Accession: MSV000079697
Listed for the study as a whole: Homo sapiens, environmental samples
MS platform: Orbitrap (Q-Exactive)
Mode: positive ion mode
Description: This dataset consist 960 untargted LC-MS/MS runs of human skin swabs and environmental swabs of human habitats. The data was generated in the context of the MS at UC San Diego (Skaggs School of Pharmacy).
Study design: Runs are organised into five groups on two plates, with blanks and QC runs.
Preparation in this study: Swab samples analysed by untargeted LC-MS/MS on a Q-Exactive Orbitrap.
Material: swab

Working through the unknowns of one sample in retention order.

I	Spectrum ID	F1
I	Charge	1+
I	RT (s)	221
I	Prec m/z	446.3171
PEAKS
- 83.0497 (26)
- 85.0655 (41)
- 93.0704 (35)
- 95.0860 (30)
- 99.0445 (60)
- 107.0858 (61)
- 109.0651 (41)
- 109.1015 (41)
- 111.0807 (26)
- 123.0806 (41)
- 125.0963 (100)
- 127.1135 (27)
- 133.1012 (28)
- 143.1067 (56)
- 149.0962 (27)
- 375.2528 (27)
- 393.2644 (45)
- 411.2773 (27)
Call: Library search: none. No formula scored well. Fragments with one fitting formula: 149.0962 C10H13O+, 143.1067 C8H15O2+, 133.1012 C10H13+, 111.0807 C7H11O+, 109.1015 C8H13+, 109.0651 C7H9O+, 107.0858 C8H11+, 99.0445 C5H7O2+, 95.0860 C7H11+, 93.0704 C7H9+, 85.0655 C5H9O+, 83.0497 C5H7O+.

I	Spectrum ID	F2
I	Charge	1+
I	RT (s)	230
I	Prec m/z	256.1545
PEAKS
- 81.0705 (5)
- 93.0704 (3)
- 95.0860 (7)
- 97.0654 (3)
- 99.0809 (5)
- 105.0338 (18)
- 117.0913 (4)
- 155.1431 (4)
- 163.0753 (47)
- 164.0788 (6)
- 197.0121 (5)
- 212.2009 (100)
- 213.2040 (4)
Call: Ion C13H22NO4+, likely [M+NH4]+ of C13H18O4; structure open. Much of the strong signal is not assigned to this ion.

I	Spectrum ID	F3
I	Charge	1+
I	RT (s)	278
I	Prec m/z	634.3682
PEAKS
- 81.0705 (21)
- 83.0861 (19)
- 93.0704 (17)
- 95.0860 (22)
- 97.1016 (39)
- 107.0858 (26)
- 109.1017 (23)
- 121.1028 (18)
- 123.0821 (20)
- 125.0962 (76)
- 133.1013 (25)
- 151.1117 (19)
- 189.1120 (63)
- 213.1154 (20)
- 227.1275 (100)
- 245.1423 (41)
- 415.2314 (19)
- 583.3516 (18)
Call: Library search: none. No formula scored well. Fragments with one fitting formula: 151.1117 C10H15O+, 133.1013 C10H13+, 109.1017 C8H13+, 107.0858 C8H11+, 97.1016 C7H13+, 95.0860 C7H11+, 93.0704 C7H9+, 83.0861 C6H11+, 81.0705 C6H9+.

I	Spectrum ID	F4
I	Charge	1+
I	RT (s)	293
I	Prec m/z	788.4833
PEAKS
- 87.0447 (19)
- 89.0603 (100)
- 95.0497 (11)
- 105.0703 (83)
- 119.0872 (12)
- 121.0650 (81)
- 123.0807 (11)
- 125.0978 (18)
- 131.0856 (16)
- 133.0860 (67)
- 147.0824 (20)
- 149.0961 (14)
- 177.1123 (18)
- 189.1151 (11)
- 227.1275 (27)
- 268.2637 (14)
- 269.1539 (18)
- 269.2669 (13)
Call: Ion C40H70NO14+, likely [M+NH4]+ of C40H66O14; structure open.
Peaks:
  87.0447 C4H7O2+
  89.0603 C4H9O2+
  95.0497 C6H7O+
  105.0703 C8H9+
  121.0650 C8H9O+
  131.0856 C10H11+
  133.0860 C6H13O3+
  149.0961 C10H13O+
  177.1123 C8H17O4+
  189.1151 C12H15NO+•
  227.1275 C12H19O4+
  268.2637 C17H34NO+
  269.1539 C18H21O2+

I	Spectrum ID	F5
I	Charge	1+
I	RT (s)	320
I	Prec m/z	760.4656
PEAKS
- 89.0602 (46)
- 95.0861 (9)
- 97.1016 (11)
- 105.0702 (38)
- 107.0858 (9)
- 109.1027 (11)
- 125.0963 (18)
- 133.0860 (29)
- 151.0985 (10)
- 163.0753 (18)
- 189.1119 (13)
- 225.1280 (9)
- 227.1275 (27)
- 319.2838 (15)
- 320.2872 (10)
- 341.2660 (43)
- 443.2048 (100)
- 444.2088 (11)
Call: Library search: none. No formula scored well. Fragments with one fitting formula: 133.0860 C6H13O3+, 107.0858 C8H11+, 105.0702 C8H9+, 97.1016 C7H13+, 95.0861 C7H11+, 89.0602 C4H9O2+.

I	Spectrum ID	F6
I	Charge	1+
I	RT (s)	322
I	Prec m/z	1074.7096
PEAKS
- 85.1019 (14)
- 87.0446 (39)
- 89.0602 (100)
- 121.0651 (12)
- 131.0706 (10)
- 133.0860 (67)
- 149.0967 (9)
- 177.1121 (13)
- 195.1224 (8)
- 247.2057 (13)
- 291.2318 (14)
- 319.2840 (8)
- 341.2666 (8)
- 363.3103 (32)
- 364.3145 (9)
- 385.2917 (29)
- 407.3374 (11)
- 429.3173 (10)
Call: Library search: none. No formula scored well. Fragments with one fitting formula: 149.0967 C10H13O+, 133.0860 C6H13O3+, 131.0706 C6H11O3+, 121.0651 C8H9O+, 89.0602 C4H9O2+, 87.0446 C4H7O2+, 85.1019 C6H13+.

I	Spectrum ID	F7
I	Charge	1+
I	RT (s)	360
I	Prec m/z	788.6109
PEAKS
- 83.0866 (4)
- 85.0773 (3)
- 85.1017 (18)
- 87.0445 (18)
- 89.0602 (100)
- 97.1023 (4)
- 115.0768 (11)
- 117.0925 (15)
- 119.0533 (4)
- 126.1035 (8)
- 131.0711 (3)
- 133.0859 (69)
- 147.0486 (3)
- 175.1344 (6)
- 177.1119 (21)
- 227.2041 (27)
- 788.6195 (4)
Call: Tentatively CCCCCCCCCCCCCCCCOCCOCCOCCOCCOCCOCCOCCOCCOCCOCCOCCOCCO or a related isomer (C40H82O13, [M+NH4]+).
Peaks:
  85.1017 C6H13+
  87.0445 C4H7O2+
  89.0602 C4H9O2+
  97.1023 C7H13+
  133.0859 C6H13O3+
  177.1119 C8H17O4+
  788.6195 C40H86NO13+ (precursor)
Candidates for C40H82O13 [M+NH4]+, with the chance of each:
  0.38 CCCCCCCCCCCCCCCCOCCOCCOCCOCCOCCOCCOCCOCCOCCOCCOCCOCCO
  0.05 CCCCCCCCC(CCCCCC)COCCOCCOCCOCCOCCOCCOCCOCCOCCOCCOCCOCCO
  0.04 CCCCCCCCCCCCC(CC)COCCOCCOCCOCCOCCOCCOCCOCCOCCOCCOCCOCCO
  0.53 something else

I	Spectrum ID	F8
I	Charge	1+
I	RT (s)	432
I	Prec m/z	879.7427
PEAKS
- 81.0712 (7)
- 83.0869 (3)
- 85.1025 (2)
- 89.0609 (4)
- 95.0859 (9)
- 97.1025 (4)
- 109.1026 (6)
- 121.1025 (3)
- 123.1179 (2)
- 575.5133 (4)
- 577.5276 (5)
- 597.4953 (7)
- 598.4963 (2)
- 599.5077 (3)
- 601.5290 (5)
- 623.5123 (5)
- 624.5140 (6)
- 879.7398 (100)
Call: The ion is C55H100NaO6+. A better scan would help confirm this.
